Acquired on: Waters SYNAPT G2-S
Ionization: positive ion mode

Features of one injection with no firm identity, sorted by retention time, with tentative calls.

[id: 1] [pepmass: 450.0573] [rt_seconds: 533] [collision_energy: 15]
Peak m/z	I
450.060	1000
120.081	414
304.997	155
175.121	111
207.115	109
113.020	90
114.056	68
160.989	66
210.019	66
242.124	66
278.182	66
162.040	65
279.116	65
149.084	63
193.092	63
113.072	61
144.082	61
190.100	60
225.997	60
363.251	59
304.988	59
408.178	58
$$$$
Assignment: Low-mass fragments fit 144.082 C10H10N+, 120.081 C8H10N+. Commonly read as 120.081 (phenylalanine immonium), though other structures fit.

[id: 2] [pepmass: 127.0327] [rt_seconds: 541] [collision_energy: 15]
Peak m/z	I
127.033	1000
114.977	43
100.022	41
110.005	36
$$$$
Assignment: Ion formula probably C5H7N2S+. Possibly formed in the source.

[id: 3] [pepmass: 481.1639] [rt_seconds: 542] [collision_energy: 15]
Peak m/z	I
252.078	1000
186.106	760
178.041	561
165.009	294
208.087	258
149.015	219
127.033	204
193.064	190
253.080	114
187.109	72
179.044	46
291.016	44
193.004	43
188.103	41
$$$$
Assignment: Ion formula probably C18H30N6NaO4S2+. Another ion of the same compound would help confirm this.
Fragment ions: 127.033 C5H7N2S+; 149.015 C5H6N2NaS+; 165.009 C5H6N2NaOS+; 178.041 C6H9N3NaS+; 186.106 C8H16N3S+; 188.103 C7H14N3O3+; 291.016 C9H8N4NaO4S+

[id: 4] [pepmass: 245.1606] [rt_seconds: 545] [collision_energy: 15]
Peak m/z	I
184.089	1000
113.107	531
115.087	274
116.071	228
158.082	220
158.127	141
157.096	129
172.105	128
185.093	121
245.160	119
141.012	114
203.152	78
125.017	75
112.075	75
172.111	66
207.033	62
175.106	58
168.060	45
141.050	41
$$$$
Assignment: Ion formula probably C10H21N4O3+. The call may need more than this one scan.

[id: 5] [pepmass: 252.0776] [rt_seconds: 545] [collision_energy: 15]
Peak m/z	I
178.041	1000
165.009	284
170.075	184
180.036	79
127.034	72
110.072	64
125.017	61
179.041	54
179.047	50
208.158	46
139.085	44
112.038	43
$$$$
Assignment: Tentatively Ergothioneine, C[N+](C)(C)C(Cc1cnc([S-])[nH]1)C(=O)O (C9H15N3O2S, [M+Na]+). Another ion of the same compound would help confirm this.
Fragment ions: 110.072 C5H8N3+; 125.017 C5H5N2S+; 139.085 C5H12N2NaO+; 165.009 C5H6N2NaOS+; 170.075 C7H12N3S+; 178.041 C6H9N3NaS+

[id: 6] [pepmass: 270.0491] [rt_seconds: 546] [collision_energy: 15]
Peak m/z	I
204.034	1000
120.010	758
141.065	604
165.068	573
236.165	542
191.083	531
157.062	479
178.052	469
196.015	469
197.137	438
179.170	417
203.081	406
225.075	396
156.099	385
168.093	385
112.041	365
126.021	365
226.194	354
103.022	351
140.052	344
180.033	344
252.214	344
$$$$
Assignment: Unknown.

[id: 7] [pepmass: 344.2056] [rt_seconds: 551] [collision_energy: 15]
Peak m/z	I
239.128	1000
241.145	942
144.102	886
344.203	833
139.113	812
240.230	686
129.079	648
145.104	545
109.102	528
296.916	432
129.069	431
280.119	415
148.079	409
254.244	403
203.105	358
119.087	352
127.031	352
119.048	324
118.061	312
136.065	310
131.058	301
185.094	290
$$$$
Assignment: Tentative formulas, best first: C17H30NO6+, score 0.62. If C17H30NO6+: assigned ions: 241.145 C13H21O4+, 239.128 C13H19O4+, 139.113 C9H15O+, 129.069 C10H9+, 109.102 C8H13+.

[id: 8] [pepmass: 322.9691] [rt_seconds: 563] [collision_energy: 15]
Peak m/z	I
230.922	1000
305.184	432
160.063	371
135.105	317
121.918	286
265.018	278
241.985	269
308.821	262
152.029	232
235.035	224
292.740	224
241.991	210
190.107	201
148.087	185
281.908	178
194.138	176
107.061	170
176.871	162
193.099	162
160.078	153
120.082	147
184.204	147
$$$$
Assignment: Low-mass fragments fit 120.082 C8H10N+, 107.061 C6H7N2+.

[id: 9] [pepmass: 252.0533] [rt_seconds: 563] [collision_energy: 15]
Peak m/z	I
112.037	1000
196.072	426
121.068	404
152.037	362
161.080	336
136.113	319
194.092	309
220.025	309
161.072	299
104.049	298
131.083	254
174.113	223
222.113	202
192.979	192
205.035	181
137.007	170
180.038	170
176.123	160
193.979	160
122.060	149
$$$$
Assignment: Ion formula C8H14NO6S+; adduct and structure open. Another ion of the same compound would help confirm this.

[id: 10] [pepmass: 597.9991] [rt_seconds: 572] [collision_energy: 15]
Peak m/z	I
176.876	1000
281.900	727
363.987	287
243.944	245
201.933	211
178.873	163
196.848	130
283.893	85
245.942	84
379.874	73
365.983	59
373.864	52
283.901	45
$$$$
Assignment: Likely inorganic or metal-containing ion.

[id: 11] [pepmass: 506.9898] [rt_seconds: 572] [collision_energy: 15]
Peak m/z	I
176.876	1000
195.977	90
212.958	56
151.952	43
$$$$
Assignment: Likely inorganic or metal-containing ion.

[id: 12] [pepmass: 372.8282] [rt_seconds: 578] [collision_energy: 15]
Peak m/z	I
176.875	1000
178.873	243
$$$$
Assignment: Likely inorganic or metal-containing ion.

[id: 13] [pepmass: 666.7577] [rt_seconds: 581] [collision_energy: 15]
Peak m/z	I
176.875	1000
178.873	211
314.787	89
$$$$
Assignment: Likely inorganic or metal-containing ion.

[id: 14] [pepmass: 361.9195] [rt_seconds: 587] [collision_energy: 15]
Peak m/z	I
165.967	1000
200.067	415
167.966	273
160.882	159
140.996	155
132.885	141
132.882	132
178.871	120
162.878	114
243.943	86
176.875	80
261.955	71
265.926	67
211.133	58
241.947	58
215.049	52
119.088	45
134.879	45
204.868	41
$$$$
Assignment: Likely inorganic or metal-containing ion. A better scan would help confirm this.

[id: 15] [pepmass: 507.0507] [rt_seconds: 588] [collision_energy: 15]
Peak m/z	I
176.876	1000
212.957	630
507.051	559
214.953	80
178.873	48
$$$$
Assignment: Likely inorganic or metal-containing ion.

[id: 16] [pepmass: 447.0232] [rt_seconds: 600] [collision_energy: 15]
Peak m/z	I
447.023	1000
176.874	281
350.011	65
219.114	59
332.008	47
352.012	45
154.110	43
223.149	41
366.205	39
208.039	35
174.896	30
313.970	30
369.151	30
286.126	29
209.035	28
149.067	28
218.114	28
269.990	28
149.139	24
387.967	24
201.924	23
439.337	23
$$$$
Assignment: Low-mass fragments fit 149.139 C5H17N4O+.

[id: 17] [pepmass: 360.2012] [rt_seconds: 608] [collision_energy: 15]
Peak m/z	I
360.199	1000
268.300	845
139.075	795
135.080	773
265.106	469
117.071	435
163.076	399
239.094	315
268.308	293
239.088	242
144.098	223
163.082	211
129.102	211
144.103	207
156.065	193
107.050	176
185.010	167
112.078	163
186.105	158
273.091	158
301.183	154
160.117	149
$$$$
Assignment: Low-mass fragments fit 117.071 C9H9+, 107.050 C7H7O+.

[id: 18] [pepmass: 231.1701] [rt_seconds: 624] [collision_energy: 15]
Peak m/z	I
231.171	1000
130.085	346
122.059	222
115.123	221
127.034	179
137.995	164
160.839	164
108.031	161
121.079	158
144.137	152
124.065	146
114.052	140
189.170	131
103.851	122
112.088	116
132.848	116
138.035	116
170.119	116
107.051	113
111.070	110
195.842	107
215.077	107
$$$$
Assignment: Low-mass fragments fit 115.123 C6H15N2+.

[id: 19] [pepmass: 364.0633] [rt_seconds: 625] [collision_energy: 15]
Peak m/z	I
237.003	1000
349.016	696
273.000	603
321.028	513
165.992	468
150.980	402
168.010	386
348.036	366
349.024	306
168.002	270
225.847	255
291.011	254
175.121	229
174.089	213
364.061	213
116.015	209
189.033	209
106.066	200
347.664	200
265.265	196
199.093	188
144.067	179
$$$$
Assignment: Mass differences fit C3H9NO2 to 273.000. Low-mass fragments fit 106.066 C7H8N+.

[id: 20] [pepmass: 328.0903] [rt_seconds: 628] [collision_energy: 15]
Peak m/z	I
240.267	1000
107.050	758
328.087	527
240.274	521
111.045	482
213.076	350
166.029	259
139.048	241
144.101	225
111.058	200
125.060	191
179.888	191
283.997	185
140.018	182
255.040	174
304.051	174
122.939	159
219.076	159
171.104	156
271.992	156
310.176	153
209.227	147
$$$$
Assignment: Low-mass fragments fit 125.060 C7H9O2+, 107.050 C7H7O+.

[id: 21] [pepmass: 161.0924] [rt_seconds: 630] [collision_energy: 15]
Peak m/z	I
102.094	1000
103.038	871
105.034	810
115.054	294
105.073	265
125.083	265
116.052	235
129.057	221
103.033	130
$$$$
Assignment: Ion formula probably C6H13N2O3+. A better scan would help confirm this. Much of the strong signal is not assigned to this ion.

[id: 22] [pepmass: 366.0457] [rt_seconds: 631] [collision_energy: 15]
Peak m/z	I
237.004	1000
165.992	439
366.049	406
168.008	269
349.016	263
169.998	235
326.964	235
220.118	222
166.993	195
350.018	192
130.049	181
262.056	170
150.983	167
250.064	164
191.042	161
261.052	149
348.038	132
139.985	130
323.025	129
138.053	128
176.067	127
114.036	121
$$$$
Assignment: Mass differences fit C5H7NO3 to 237.004. Low-mass fragments fit 130.049 C5H8NO3+.
